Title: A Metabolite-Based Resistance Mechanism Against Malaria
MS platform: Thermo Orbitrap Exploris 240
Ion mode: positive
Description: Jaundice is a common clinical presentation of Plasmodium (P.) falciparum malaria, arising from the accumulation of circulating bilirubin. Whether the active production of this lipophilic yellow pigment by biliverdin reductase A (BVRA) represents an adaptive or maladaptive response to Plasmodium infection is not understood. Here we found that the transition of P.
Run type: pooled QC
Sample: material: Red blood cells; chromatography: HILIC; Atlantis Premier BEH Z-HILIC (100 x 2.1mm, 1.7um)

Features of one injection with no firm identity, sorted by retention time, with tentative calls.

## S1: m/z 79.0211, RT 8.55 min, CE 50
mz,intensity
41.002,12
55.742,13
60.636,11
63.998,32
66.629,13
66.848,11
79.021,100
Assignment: The ion is C2H7OS+. This scan alone may not settle the call.

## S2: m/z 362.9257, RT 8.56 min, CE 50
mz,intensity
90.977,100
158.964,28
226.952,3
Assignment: Reads as salt cluster ion (C5H5O10Na6+).

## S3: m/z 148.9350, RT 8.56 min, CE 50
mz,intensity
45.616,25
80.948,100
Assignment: Reads as salt cluster ion (CHO2ClNa3+). This scan alone may not settle the call.

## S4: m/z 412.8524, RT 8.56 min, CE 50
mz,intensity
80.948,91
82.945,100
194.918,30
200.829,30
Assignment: Reads as inorganic or metal-containing ion.

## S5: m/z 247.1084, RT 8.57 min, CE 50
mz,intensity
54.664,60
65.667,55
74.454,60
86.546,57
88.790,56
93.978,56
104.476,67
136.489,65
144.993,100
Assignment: The ion is C8H20N2NaO3S+. This ion alone may not settle the call. Some main peaks are unassigned, so the spectrum may be mixed.

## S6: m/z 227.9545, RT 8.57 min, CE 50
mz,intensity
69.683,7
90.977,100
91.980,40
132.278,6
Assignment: Reads as inorganic or metal-containing ion.

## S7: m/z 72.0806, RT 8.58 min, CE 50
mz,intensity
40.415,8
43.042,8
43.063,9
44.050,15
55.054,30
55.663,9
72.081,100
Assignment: Likely formula C4H9N ([M+H]+, ion C4H10N+).
Fragment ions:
- m/z 72.081 precursor
- m/z 55.054 C4H7+ (loss of NH3)
- m/z 44.050 C2H6N+ (loss of C2H4)
Candidates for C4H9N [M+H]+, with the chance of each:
- Pyrrolidine, C1CCNC1, p=18%
- N-methylprop-1-en-2-amine, C=C(C)NC, p=3%
- but-1-en-2-amine, C=C(N)CC, p=3%
- not listed, p=76%

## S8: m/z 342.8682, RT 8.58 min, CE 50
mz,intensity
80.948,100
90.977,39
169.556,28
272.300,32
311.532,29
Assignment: Reads as salt cluster ion (C3H3O6Cl2Na6+). This scan alone may not settle the call.

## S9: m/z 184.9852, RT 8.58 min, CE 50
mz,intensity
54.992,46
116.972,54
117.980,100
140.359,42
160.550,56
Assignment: Reads as inorganic or metal-containing ion. This scan alone may not settle the call.

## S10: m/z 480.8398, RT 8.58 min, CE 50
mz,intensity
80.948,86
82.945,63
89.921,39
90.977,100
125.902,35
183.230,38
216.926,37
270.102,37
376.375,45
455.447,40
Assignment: Reads as inorganic or metal-containing ion.

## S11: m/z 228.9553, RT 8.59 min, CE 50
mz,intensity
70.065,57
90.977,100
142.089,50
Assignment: Reads as inorganic or metal-containing ion. This scan alone may not settle the call.

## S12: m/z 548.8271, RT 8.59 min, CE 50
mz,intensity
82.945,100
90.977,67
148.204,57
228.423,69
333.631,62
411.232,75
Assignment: Reads as inorganic or metal-containing ion. This scan alone may not settle the call.

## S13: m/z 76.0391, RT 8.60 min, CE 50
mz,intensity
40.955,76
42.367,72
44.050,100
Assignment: Ion formula probably C2H6NO2+. This scan alone may not settle the call.

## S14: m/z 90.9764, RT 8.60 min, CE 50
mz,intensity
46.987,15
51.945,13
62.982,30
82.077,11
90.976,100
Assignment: Reads as inorganic or metal-containing ion.

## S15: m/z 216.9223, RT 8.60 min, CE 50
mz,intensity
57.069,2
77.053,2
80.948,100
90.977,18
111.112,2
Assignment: Reads as inorganic or metal-containing ion.

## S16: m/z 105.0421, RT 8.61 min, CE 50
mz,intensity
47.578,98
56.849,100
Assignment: The ion is C4H6N2Na+. This ion alone may not settle the call. Some main peaks are unassigned, so the spectrum may be mixed.

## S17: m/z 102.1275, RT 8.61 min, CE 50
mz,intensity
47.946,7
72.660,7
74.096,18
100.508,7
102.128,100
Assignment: The ion is C6H16N+. This scan alone may not settle the call.

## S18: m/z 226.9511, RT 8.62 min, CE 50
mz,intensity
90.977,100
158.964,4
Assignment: Reads as salt cluster ion (C3H3O6Na4+). This scan alone may not settle the call.

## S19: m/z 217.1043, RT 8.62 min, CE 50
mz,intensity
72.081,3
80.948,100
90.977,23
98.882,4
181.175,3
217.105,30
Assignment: Reads as inorganic or metal-containing ion. This scan alone may not settle the call. The spectrum may be mixed.

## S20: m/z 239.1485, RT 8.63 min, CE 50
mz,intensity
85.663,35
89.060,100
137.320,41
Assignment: The ion is C10H23O6+. This scan alone may not settle the call.
Fragment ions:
- m/z 89.060 C4H9O2+
Candidates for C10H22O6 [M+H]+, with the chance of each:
- pentaethylene glycol, OCCOCCOCCOCCOCCO, p=33%
- not listed, p=67%

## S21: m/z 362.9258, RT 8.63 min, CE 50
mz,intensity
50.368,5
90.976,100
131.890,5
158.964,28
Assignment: Reads as salt cluster ion (C5HO6F6Na4+). This scan alone may not settle the call.

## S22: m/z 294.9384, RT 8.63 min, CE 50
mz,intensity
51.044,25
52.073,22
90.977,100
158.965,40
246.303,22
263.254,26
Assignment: Reads as salt cluster ion (C4H4O8Na5+). This scan alone may not settle the call.

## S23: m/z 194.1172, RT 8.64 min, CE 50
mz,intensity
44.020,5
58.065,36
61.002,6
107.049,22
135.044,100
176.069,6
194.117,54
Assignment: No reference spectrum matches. Formula: undetermined. Precursor loses C3H9N to 135.044.

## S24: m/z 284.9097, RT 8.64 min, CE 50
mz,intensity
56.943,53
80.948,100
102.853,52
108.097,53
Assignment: Reads as inorganic or metal-containing ion.

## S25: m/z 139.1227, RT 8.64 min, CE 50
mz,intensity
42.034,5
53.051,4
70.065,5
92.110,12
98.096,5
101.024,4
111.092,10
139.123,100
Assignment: The ion is C8H15N2+.
Fragment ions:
- m/z 139.123 precursor
- m/z 111.092 C6H11N2+ (loss of C2H4)
- m/z 98.096 C6H12N+ (loss of C2H3N)
- m/z 70.065 C4H8N+ (loss of C4H7N)
- m/z 42.034 C2H4N+ (loss of C6H11N)

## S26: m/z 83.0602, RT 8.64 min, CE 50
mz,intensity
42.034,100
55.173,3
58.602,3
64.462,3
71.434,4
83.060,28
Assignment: The ion is C4H7N2+. This scan alone may not settle the call.
Fragment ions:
- m/z 83.060 precursor
- m/z 42.034 C2H4N+ (loss of C2H3N)

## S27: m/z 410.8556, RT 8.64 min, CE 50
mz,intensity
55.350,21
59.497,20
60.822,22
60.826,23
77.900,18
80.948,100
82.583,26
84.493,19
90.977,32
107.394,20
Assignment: Reads as salt cluster ion (C4H4O8Cl2Na7+). This scan alone may not settle the call.

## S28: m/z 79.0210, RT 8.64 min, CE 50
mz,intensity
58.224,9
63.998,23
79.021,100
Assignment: [M+H]+ of C2H6OS, probably Dimethyl sulfoxide, C[S+](C)[O-]. Likely class: Sulfoxides. This scan alone may not settle the call.
Candidates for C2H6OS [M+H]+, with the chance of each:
- Dimethyl sulfoxide, C[S+](C)[O-], p=83%
- 2-Mercaptoethanol, OCCS, p=3%
- not listed, p=14%

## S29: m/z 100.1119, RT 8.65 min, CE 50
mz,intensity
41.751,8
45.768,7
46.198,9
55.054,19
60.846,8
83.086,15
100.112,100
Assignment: The ion is C6H14N+.
Fragment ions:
- m/z 100.112 precursor
- m/z 83.086 C6H11+ (loss of NH3)
- m/z 55.054 C4H7+ (loss of C2H7N)

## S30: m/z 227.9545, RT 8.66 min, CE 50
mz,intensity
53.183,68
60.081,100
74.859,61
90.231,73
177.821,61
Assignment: Reads as inorganic or metal-containing ion. This scan alone may not settle the call. The spectrum may be mixed.
